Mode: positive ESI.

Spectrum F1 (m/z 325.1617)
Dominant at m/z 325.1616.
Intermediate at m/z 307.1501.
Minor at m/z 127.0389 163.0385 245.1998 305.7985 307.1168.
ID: Low-mass fragments fit 127.0389 C6H7O3+. No confident formula. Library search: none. Retention 0.7 min.

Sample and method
Organisms in the study include: Homo sapiens, Felis catus
Mass spectrometer: qExactive
Sample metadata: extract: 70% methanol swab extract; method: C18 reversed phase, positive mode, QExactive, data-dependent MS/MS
Project: Fermentation Festival Samples GNPS
